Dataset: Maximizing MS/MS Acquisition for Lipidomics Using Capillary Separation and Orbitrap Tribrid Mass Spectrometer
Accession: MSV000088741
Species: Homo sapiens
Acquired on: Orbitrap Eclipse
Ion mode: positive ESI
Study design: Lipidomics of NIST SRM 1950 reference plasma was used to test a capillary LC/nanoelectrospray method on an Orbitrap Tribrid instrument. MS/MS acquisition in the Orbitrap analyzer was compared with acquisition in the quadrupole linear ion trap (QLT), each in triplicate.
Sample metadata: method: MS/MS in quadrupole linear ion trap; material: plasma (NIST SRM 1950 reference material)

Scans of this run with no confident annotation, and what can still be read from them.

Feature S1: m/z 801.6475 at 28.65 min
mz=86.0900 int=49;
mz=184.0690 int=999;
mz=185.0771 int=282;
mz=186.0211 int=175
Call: Tentative composition C45H90N2O7P+.

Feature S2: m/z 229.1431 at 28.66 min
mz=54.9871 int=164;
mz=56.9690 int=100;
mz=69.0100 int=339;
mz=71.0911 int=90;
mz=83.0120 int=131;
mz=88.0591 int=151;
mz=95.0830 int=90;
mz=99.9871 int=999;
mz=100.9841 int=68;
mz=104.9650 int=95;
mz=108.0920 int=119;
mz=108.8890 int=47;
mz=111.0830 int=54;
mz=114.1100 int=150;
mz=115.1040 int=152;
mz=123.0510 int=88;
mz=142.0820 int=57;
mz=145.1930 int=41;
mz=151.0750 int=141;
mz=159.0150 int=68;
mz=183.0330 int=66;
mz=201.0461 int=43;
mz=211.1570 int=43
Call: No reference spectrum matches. No confident formula.

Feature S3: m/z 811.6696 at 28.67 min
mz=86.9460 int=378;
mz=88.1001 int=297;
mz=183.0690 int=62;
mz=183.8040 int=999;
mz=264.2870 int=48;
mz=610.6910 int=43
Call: Tentative composition C47H92N2O6P+. Another ion of the same compound would help confirm this. Some main peaks are unassigned, so the spectrum may be mixed.

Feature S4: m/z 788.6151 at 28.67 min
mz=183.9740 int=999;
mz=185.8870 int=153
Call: The ion is C44H87NO8P+. A better scan would help confirm this. Some main peaks are unassigned, so the spectrum may be mixed.

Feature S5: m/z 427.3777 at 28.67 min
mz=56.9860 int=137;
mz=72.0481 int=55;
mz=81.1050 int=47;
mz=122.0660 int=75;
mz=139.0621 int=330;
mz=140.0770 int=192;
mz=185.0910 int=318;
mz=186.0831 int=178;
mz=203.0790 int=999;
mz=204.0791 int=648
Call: The ion is C26H51O4+. A better scan would help confirm this. Some main peaks are unassigned, so the spectrum may be mixed.

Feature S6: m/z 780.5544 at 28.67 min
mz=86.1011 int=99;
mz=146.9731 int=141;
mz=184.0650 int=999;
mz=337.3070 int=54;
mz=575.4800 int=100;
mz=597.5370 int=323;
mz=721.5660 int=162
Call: Tentative composition C44H79NO8P+. Likely class: Glycerophospholipids. Confidence 0.76.
Assigned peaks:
- 575.4800 C33H68O5P+
- 597.5370 C37H74O3P+

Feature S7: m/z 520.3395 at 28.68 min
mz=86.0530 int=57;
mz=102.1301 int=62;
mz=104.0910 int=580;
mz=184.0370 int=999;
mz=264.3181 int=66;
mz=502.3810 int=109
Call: C26H51NO7P+; most likely C26H50NO7P as [M+H]+. No structure assigned. Likely class: Glycerophospholipids. A better scan would help confirm this. Confidence 0.79.
Assigned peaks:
- 184.0370 C4H11NO5P+

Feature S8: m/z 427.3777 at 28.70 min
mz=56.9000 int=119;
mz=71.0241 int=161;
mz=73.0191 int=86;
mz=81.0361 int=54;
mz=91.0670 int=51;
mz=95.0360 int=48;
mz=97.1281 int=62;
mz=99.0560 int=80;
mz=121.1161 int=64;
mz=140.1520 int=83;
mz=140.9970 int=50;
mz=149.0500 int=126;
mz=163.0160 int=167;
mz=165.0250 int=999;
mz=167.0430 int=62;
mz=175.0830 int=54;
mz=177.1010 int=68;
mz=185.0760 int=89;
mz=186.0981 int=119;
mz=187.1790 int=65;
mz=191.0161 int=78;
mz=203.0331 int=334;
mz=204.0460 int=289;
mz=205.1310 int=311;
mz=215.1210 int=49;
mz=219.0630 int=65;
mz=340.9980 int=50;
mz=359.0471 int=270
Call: The ion is C26H51O4+. A better scan would help confirm this. Some main peaks are unassigned, so the spectrum may be mixed.

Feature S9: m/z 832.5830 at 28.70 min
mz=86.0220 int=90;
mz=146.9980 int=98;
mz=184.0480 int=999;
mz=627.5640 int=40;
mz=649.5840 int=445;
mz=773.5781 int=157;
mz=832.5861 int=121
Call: Tentative composition C48H83NO8P+. A better scan would help confirm this. Confidence 0.74.

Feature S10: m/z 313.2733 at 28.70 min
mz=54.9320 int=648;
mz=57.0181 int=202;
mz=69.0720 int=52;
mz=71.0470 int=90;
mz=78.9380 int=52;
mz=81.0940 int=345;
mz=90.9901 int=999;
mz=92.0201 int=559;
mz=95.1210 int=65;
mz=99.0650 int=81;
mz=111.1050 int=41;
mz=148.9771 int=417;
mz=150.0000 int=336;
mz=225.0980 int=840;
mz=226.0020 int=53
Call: Tentative composition C19H37O3+. A better scan would help confirm this. Some main peaks are unassigned, so the spectrum may be mixed.

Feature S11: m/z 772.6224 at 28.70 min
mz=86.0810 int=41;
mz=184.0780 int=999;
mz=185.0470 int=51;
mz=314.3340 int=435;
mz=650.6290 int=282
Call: Tentative composition C44H87NO7P+. Some main peaks are unassigned, so the spectrum may be mixed.

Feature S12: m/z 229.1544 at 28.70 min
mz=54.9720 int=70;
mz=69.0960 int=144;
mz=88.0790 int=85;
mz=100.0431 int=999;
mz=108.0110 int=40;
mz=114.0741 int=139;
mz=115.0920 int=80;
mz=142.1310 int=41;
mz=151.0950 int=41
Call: Tentative composition C11H21N2O3+. A better scan would help confirm this. Some main peaks are unassigned, so the spectrum may be mixed.

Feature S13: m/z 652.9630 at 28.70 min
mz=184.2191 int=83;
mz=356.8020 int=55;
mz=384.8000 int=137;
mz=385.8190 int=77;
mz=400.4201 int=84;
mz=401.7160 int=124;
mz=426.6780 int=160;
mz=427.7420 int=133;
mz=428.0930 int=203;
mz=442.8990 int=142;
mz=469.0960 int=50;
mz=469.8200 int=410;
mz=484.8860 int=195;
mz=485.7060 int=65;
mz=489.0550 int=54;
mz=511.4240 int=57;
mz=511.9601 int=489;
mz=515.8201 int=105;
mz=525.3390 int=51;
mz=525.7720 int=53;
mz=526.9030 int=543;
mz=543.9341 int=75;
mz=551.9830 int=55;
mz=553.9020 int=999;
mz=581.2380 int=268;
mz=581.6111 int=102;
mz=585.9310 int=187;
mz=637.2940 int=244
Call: Reads as inorganic or metal-containing ion. Confidence 0.65.

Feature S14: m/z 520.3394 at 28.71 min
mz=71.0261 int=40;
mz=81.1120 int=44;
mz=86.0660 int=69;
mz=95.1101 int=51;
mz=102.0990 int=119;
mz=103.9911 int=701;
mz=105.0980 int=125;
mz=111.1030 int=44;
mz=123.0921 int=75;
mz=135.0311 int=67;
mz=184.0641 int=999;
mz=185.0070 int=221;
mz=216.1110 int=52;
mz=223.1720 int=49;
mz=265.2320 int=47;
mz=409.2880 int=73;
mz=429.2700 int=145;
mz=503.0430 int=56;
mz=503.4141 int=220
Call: The ion is C26H51NO7P+. A better scan would help confirm this.

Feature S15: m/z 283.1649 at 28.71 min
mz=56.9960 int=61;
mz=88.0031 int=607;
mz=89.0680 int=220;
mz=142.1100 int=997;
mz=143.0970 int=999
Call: Tentative composition C14H23N2O4+. A better scan would help confirm this. Confidence 0.73.
Assigned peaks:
- 56.9960 C2HO2+
- 88.0031 C2H2NO3+
Candidates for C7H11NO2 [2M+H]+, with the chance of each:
- 24% 1-morpholin-4-ylprop-2-en-1-one, C=CC(=O)N1CCOCC1
- 76% other

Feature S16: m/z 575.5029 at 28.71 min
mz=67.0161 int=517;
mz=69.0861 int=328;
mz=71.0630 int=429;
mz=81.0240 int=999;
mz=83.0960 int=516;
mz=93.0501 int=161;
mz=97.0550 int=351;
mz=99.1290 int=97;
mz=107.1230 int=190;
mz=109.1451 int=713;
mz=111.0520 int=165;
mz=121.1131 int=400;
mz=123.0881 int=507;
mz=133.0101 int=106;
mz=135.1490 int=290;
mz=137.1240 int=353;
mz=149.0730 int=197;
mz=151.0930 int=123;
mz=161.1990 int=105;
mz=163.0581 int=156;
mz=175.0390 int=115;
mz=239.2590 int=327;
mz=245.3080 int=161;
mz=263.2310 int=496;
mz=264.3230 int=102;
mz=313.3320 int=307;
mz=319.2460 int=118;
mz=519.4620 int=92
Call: The ion is C37H67O4+. A better scan would help confirm this.

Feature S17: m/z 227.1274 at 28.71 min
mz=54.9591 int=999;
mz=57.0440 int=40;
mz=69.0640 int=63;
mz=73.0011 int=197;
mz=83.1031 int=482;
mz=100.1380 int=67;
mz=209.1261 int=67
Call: Tentative composition C12H19O4+. A better scan would help confirm this. Some main peaks are unassigned, so the spectrum may be mixed.

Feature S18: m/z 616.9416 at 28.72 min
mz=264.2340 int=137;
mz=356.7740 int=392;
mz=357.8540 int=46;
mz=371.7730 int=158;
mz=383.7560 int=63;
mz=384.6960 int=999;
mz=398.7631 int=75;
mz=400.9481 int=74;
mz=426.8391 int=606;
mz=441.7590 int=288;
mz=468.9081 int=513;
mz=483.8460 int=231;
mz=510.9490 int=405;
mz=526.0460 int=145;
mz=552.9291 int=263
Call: Reads as inorganic or metal-containing ion. Confidence 0.65.

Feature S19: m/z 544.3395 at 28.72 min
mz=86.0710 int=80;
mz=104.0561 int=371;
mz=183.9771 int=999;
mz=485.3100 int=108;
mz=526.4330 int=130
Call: Tentative composition C26H52NNaO7P+. Another ion of the same compound would help confirm this. Confidence 0.57.
